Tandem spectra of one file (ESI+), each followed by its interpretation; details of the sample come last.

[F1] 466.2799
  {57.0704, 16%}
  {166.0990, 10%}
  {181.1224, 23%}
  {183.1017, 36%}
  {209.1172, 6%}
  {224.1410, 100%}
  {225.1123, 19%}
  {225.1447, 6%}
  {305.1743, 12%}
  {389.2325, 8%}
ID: Likely formula C25H36O7 ([M+NH4]+, ion C25H40NO7+). Observed at 301 s.
Annotated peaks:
  57.0704 C4H9+
  166.0990 C10H14O2+•
  181.1224 C11H17O2+
  183.1017 C10H15O3+
  209.1172 C12H17O3+
  224.1410 C13H20O3+•
  225.1123 C12H17O4+
  305.1743 C18H25O4+ loss of C7H15NO3
  389.2325 C23H33O5+ loss of C2H7NO2

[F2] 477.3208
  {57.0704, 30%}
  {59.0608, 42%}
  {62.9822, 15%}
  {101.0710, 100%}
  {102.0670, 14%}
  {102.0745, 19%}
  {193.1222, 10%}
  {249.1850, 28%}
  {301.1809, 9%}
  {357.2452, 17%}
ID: Ion formula probably C28H45O6+. A better scan would help confirm this. Much of the strong signal is not assigned to this ion. Observed at 306 s.

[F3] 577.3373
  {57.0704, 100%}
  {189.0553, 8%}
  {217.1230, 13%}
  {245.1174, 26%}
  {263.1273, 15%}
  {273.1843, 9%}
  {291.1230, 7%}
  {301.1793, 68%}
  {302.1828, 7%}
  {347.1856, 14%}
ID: Likely formula C32H48O9 ([M+H]+, ion C32H49O9+). Observed at 306 s.
Annotated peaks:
  57.0704 C4H9+
  189.0553 C11H9O3+
  217.1230 C14H17O2+
  245.1174 C15H17O3+
  263.1273 C15H19O4+
  273.1843 C18H25O2+
  291.1230 C16H19O5+
  301.1793 C19H25O3+
  347.1856 C20H27O5+

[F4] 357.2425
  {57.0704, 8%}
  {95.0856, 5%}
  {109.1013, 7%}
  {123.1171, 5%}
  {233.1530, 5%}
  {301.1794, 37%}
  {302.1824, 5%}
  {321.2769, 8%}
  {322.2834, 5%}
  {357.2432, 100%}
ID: Likely formula C23H32O3 ([M+H]+, ion C23H33O3+). Observed at 295 s.
Annotated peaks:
  57.0704 C4H9+
  95.0856 C7H11+
  109.1013 C8H13+
  123.1171 C9H15+
  233.1530 C15H21O2+ loss of C8H12O
  301.1794 C19H25O3+ loss of C4H8
  357.2432 precursor

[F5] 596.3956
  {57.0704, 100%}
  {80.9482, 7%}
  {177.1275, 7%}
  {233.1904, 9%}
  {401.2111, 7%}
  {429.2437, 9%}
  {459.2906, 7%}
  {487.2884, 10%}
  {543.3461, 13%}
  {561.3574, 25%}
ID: Mass differences fit H2O + NH3 to 561.3574. Low-mass fragments fit 57.0704 C4H9+. No formula scored well. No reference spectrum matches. Observed at 325 s.

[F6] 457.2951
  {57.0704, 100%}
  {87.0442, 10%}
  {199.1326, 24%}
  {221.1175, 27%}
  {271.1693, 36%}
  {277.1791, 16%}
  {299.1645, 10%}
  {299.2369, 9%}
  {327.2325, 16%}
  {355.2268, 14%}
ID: Ion formula probably C28H41O5+. Observed at 315 s.
Annotated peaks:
  57.0704 C4H9+
  87.0442 C4H7O2+
  199.1326 C11H19O3+
  221.1175 C13H17O3+
  271.1693 C18H23O2+ loss of C10H18O3
  277.1791 C17H25O3+ loss of C11H16O2
  299.1645 C19H23O3+ loss of C9H18O2
  299.2369 C21H31O+ loss of C7H10O4
  327.2325 C22H31O2+ loss of C6H10O3
  355.2268 C23H31O3+ loss of C5H10O2

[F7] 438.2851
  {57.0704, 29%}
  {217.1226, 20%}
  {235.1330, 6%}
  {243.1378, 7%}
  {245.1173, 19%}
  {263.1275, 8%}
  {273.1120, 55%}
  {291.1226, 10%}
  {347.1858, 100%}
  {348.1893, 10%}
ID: Likely formula C24H36O6 ([M+NH4]+, ion C24H40NO6+). Much of the strong signal is not assigned to this ion. Observed at 294 s.

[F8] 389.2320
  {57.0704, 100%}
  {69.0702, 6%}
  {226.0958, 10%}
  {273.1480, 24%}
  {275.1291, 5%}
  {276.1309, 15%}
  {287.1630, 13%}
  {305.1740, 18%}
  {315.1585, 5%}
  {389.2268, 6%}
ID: Ion formula probably C23H33O5+. Observed at 295 s.
Annotated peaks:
  57.0704 C4H9+
  69.0702 C5H9+
  273.1480 C17H21O3+ loss of C6H12O2
  275.1291 C16H19O4+ loss of C7H14O
  287.1630 C18H23O3+ loss of C5H10O2
  305.1740 C18H25O4+ loss of C5H8O
  315.1585 C19H23O4+ loss of C4H10O

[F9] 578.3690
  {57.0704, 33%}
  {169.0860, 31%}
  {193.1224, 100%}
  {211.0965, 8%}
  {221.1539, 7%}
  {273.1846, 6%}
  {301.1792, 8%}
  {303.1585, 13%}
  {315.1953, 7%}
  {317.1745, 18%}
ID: Likely formula C32H48O8 ([M+NH4]+, ion C32H52NO8+). Observed at 321 s.
Annotated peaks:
  57.0704 C4H9+
  169.0860 C9H13O3+
  193.1224 C12H17O2+
  211.0965 C11H15O4+
  221.1539 C14H21O2+
  273.1846 C18H25O2+
  301.1792 C19H25O3+
  303.1585 C18H23O4+
  315.1953 C20H27O3+
  317.1745 C19H25O4+

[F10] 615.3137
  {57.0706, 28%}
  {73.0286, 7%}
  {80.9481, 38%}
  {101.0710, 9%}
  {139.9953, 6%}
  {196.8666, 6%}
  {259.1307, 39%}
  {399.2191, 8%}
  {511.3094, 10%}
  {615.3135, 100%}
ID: Ion formula probably C32H48NaO10+. Observed at 317 s.
Annotated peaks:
  57.0706 C4H9+
  73.0286 C3H5O2+
  259.1307 C14H20NaO3+
  399.2191 C24H31O5+
  615.3135 precursor

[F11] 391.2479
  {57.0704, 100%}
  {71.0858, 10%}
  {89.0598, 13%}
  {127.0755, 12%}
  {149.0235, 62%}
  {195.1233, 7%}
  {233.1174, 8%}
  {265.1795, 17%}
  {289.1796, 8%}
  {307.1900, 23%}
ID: Likely formula C23H34O5 ([M+H]+, ion C23H35O5+). Observed at 324 s.
Annotated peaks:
  57.0704 C4H9+
  71.0858 C5H11+
  127.0755 C7H11O2+
  149.0235 C8H5O3+
  195.1233 C8H19O5+ loss of C15H16
  233.1174 C14H17O3+ loss of C9H18O2
  265.1795 C16H25O3+ loss of C7H10O2
  289.1796 C18H25O3+ loss of C5H10O2
  307.1900 C18H27O4+ loss of C5H8O

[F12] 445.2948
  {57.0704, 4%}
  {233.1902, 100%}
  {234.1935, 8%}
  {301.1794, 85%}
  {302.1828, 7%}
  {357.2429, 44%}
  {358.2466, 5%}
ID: Ion formula probably C27H41O5+. A better scan would help confirm this. Observed at 298 s.
Annotated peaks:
  57.0704 C4H9+
  233.1902 C16H25O+
  301.1794 C19H25O3+ loss of C8H16O2
  357.2429 C23H33O3+ loss of C4H8O2

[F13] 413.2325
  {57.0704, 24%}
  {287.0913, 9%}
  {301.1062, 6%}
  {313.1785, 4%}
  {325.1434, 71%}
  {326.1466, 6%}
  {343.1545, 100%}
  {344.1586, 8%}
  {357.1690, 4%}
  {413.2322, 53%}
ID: Likely formula C25H32O5 ([M+H]+, ion C25H33O5+). Observed at 313 s.
Annotated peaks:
  57.0704 C4H9+
  287.0913 C16H15O5+ loss of C9H18
  301.1062 C17H17O5+ loss of C8H16
  313.1785 C20H25O3+ loss of C5H8O2
  325.1434 C20H21O4+ loss of C5H12O
  343.1545 C20H23O5+ loss of C5H10
  357.1690 C21H25O5+ loss of C4H8
  413.2322 precursor

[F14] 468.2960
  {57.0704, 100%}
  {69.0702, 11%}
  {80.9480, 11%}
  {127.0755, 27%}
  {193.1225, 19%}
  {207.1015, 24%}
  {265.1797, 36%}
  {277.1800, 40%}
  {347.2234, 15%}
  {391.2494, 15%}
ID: Likely formula C25H38O7 ([M+NH4]+, ion C25H42NO7+). Observed at 310 s.
Annotated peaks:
  57.0704 C4H9+
  69.0702 C5H9+
  127.0755 C7H11O2+
  193.1225 C12H17O2+
  207.1015 C12H15O3+
  265.1797 C16H25O3+
  277.1800 C17H25O3+ loss of C8H17NO4
  347.2234 C21H31O4+ loss of C4H11NO3
  391.2494 C23H35O5+ loss of C2H7NO2

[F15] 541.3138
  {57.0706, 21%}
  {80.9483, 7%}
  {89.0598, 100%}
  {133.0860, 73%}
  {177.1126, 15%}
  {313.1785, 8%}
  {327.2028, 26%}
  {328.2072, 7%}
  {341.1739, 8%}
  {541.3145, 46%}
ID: Low-mass fragments fit 89.0598 C4H9O2+, 57.0706 C4H9+. Possible markers: 89.0598 (polyethylene glycol unit). No formula scored well. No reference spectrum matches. Observed at 319 s.

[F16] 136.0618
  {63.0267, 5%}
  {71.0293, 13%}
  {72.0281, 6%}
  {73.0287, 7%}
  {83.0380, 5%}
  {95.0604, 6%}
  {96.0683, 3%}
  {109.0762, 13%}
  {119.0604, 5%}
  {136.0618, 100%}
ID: Composition C5H6N5+; not identified further. Observed at 320 s.

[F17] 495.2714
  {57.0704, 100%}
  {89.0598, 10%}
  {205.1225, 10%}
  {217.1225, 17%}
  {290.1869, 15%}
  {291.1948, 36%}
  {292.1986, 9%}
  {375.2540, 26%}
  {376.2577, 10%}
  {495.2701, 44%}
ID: Low-mass fragments fit 89.0598 C4H9O2+, 57.0704 C4H9+. Tentative formulas, best first: C28H40NaO6+ (score 0.09, explains 85%). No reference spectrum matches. Observed at 322 s.

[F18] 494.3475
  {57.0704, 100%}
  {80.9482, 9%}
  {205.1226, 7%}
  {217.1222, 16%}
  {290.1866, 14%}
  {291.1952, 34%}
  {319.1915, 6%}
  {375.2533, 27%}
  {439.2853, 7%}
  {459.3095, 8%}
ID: Tentative formulas, best first: C28H48NO6+ (score 0.80, explains 80%). Top candidate: [M+H]+ of C28H47NO6. Under C28H48NO6+: assigned ions: 459.3095 C28H43O5+, 375.2533 C23H35O4+, 319.1915 C19H27O4+, 291.1952 C18H27O3+, 217.1222 C14H17O2+, 205.1226 C13H17O2+, 57.0704 C4H9+. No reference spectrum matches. Observed at 323 s.

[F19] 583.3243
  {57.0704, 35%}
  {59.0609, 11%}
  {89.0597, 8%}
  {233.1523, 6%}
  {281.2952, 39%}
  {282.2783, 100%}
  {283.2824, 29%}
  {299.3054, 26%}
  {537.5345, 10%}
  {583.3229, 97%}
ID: Composition C32H48NaO8+; not identified further. Another ion of the same compound would help confirm this. Much of the strong signal is not assigned to this ion. Observed at 323 s.

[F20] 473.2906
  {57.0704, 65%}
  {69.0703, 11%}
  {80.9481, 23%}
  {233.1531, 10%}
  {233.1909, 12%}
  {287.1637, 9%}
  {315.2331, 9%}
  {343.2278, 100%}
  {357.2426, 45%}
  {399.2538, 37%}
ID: Ion formula probably C28H41O6+. A better scan would help confirm this. Observed at 323 s.
Annotated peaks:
  57.0704 C4H9+
  69.0703 C5H9+
  233.1531 C15H21O2+
  233.1909 C16H25O+
  287.1637 C18H23O3+ loss of C10H18O3
  315.2331 C21H31O2+ loss of C7H10O4
  343.2278 C22H31O3+ loss of C6H10O3
  357.2426 C23H33O3+ loss of C5H8O3
  399.2538 C25H35O4+ loss of C3H6O2

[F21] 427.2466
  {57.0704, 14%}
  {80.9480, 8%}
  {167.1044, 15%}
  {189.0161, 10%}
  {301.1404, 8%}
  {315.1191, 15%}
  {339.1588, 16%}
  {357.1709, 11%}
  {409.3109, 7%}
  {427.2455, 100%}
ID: Likely formula C24H36O5 ([M+Na]+, ion C24H36NaO5+). A better scan would help confirm this. Observed at 316 s.
Chance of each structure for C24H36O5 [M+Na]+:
  CCCCC(CC)COC(=O)c1ccccc1C(=O)OCC(CC)CCC(C)=O (in silico), p=11%
  2-O-octanoyl 1-O-octyl benzene-1,2-dicarboxylate, CCCCCCCCOC(=O)c1ccccc1C(=O)OC(=O)CCCCCCC, p=9%
  other, p=80%
Annotated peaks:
  57.0704 C4H9+
  167.1044 C8H16NaO2+
  189.0161 C8H6NaO4+
  301.1404 C16H22NaO4+ loss of C8H14O
  315.1191 C16H20NaO5+ loss of C8H16
  339.1588 C19H24NaO4+ loss of C5H12O
  427.2455 precursor

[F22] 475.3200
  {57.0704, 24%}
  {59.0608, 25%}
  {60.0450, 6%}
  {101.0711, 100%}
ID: Low-mass fragments fit 101.0711 C4H9N2O+, 60.0450 C2H6NO+, 59.0608 C2H7N2+, 57.0704 C4H9+. Tentative formulas, best first: C24H47N2O5S+ (score 0.28, explains 77%). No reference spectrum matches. Observed at 307 s.

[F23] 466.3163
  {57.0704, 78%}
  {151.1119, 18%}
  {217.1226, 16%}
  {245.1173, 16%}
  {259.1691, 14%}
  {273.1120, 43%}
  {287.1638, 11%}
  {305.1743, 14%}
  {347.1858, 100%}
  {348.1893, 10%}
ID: Likely formula C26H40O6 ([M+NH4]+, ion C26H44NO6+). Observed at 294 s.
Annotated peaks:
  57.0704 C4H9+
  151.1119 C10H15O+
  217.1226 C14H17O2+
  245.1173 C15H17O3+
  259.1691 C17H23O2+
  305.1743 C18H25O4+ loss of C8H19NO2

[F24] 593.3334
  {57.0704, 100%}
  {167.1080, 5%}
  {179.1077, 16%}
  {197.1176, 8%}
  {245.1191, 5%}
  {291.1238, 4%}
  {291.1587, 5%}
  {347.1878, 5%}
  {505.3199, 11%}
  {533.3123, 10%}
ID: Ion formula probably C32H49O10+. Another ion of the same compound would help confirm this. Observed at 318 s.
Annotated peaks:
  57.0704 C4H9+
  179.1077 C11H15O2+
  197.1176 C11H17O3+
  291.1238 C16H19O5+
  291.1587 C17H23O4+
  533.3123 C30H45O8+ loss of C2H4O2

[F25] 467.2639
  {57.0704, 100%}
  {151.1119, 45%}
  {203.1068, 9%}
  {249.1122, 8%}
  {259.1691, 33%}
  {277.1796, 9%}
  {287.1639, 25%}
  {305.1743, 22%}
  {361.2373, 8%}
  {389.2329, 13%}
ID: Tentative formulas, best first: C25H39O8+ (score 0.83, explains 95%). Under C25H39O8+: peaks explained: 389.2329 C23H33O5+, 361.2373 C22H33O4+, 305.1743 C18H25O4+, 287.1639 C18H23O3+, 277.1796 C17H25O3+, 259.1691 C17H23O2+, 249.1122 C14H17O4+, 203.1068 C13H15O2+, 151.1119 C10H15O+, 57.0704 C4H9+. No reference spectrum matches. Observed at 296 s.

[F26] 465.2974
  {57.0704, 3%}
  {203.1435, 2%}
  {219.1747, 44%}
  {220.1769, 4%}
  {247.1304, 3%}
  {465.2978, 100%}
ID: Ion formula probably C28H42NaO4+. Observed at 326 s.
Annotated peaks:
  57.0704 C4H9+
  203.1435 C14H19O+
  219.1747 C15H23O+
  247.1304 C13H20NaO3+
  465.2978 precursor

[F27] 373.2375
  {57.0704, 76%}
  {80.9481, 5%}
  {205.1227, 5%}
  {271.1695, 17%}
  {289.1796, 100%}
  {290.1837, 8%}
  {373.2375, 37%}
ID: Ion formula probably C23H33O4+. Observed at 298 s.
Chance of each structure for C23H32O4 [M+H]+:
  CC(C)(C)C(=O)Oc1cc(O)cc2c1C1CCC3(C)C(O)CCC3C1CC2, p=6%
  CC(C)(C)C(=O)Oc1ccc2c(c1)CCC1C2CCC2(C)C(O)C(O)CC12, p=5%
  other, p=89%
Annotated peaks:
  57.0704 C4H9+
  205.1227 C13H17O2+ loss of C10H16O2
  271.1695 C18H23O2+ loss of C5H10O2
  289.1796 C18H25O3+ loss of C5H8O
  373.2375 precursor

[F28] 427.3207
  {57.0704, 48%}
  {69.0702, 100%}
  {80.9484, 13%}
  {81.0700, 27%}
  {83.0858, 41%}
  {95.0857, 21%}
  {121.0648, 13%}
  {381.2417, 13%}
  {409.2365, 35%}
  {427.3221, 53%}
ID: Ion formula probably C28H43O3+. Observed at 297 s.
Annotated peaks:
  57.0704 C4H9+
  69.0702 C5H9+
  81.0700 C6H9+
  83.0858 C6H11+
  95.0857 C7H11+
  121.0648 C8H9O+
  427.3221 precursor

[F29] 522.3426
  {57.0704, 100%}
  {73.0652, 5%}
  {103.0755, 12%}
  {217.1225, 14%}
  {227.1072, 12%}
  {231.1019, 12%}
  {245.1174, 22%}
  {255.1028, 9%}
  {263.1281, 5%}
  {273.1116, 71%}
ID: Likely formula C29H44O7 ([M+NH4]+, ion C29H48NO7+). Observed at 308 s.
Annotated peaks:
  57.0704 C4H9+
  73.0652 C4H9O+
  103.0755 C5H11O2+
  217.1225 C14H17O2+
  227.1072 C15H15O2+
  231.1019 C14H15O3+
  245.1174 C15H17O3+
  255.1028 C16H15O3+
  263.1281 C15H19O4+
  273.1116 C16H17O4+

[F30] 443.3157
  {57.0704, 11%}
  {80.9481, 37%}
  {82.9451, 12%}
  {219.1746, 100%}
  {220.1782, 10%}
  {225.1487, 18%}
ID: Likely formula C28H42O4 ([M+H]+, ion C28H43O4+). A better scan would help confirm this. Observed at 327 s.
Annotated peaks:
  57.0704 C4H9+
  219.1746 C15H23O+
  225.1487 C13H21O3+

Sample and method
Source given for the study: environmental samples
Mass spectrometer: Q Exactive
Preparation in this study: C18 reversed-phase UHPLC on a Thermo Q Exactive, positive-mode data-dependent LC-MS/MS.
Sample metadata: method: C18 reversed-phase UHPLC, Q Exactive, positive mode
Study: EMP 500 Metabolomics
